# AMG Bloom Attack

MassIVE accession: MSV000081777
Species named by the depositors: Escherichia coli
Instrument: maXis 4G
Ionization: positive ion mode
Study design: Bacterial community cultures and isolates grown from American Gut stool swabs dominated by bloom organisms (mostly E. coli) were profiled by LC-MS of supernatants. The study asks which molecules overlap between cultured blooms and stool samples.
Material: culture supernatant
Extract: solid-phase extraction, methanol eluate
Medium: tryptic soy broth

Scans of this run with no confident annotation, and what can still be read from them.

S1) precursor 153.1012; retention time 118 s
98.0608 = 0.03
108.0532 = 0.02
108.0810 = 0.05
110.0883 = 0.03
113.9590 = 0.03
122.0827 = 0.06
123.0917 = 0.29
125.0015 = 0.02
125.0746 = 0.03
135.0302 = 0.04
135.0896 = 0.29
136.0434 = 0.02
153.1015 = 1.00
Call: Neutral losses: H2O to 135.0896. Likely formula C8H12N2O ([M+H]+, ion C8H13N2O+). This scan alone may not settle the call. (p = 0.78)

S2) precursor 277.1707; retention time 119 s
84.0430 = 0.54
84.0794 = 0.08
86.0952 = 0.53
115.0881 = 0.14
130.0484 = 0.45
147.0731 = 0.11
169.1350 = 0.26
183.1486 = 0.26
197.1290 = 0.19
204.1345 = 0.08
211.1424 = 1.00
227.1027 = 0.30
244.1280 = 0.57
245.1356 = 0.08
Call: Small ions: 86.0952 C5H12N+, 84.0794 C5H10N+.

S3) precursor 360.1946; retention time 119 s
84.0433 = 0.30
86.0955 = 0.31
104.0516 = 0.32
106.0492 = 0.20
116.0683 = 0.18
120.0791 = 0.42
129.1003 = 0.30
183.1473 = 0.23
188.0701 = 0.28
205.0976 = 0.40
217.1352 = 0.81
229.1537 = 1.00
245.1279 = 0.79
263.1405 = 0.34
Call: Small ions: 106.0492 C3H8NO3+, 86.0955 C5H12N+.

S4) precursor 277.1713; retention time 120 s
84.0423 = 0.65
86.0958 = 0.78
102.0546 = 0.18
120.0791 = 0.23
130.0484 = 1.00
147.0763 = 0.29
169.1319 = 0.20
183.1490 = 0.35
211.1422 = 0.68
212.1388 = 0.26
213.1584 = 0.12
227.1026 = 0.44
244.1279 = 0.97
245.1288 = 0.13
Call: Small ions: 102.0546 C4H8NO2+, 86.0958 C5H12N+.

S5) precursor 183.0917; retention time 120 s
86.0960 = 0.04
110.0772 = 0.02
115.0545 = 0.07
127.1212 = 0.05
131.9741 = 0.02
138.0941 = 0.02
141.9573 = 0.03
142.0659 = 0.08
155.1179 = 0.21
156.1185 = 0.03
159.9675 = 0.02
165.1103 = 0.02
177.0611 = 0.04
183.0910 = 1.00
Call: Small ions: 115.0545 C9H7+.

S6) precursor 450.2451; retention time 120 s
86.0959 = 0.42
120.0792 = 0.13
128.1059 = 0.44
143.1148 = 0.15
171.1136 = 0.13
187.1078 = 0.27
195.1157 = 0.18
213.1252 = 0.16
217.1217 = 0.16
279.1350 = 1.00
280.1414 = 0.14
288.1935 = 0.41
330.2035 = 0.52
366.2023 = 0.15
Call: Neutral losses: C6H10O5 to 288.1935. Small ions: 86.0959 C5H12N+.

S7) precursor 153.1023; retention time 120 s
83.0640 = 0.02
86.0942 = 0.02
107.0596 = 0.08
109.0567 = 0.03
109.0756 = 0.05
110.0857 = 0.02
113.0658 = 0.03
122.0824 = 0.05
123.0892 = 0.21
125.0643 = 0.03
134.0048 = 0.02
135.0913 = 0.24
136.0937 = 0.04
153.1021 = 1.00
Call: Neutral losses: H2O to 135.0913, C2H6O to 107.0596. Likely formula C8H12N2O ([M+H]+, ion C8H13N2O+). This scan alone may not settle the call. (p = 0.89).
Candidates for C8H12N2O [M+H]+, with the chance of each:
  CCc1cncc(CCO)n1 (in silico) (5%)
  CCc1cnc(CCO)cn1 (in silico) (4%)
  Cc1cnc(CCO)c(C)n1 (in silico) (3%)
  other (88%)

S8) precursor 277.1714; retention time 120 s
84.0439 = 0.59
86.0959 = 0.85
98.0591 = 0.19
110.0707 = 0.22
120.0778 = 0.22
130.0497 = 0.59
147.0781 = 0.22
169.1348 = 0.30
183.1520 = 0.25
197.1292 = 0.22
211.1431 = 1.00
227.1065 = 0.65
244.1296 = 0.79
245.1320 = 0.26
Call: Small ions: 169.1348 C9H17N2O+, 86.0959 C5H12N+.

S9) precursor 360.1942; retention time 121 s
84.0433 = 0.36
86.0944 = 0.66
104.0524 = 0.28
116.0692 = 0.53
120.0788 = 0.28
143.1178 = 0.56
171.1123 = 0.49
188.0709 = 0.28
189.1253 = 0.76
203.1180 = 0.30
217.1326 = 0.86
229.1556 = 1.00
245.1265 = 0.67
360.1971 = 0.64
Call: Small ions: 116.0692 C5H10NO2+.

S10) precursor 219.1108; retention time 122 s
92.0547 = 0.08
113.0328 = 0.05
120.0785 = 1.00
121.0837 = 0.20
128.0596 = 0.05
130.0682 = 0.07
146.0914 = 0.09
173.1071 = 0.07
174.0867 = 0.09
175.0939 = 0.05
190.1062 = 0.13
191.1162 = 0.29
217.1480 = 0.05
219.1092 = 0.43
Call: Neutral losses: CO to 191.1162. Ion formula probably C12H15N2O2+. This scan alone may not settle the call. Some main peaks are unassigned, so the spectrum may be mixed.

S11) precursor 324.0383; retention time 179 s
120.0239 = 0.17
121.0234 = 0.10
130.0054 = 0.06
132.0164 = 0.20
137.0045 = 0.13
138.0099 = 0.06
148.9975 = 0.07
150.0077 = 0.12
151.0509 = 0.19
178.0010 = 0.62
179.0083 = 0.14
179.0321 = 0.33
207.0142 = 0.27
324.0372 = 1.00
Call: Probably not a sample metabolite as such: calcium adduct ion, CaC15H12N2O4+. (p = 0.66)

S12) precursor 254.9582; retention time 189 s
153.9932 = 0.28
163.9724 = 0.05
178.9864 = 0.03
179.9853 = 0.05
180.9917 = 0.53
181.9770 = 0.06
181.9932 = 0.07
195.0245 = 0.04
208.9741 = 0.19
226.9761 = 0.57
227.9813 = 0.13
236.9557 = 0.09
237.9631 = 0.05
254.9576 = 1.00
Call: Reads as inorganic or metal-containing ion. (p = 0.80)

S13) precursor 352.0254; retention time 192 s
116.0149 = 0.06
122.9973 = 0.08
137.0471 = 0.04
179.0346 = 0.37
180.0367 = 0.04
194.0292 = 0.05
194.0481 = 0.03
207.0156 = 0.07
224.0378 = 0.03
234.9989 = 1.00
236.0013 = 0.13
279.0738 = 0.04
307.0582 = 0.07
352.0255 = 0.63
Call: Ranked ion formulas (unconfirmed): C12H15ClNO7S+, score 0.10.

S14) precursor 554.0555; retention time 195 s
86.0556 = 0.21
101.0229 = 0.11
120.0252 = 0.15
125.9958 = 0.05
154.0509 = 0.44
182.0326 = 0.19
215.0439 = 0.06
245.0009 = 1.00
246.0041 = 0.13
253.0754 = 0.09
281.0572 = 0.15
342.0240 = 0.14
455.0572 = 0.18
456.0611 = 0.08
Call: Ranked ion formulas (unconfirmed): C15H23N3NaO14P2+, score 0.11.

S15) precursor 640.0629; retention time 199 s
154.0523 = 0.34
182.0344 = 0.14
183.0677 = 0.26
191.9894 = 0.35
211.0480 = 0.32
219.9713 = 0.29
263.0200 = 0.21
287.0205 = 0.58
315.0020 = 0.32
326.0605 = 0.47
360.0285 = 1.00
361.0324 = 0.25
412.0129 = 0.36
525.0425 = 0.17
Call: Ranked ion formulas (unconfirmed): C22H26NO17S2+, score 0.35.
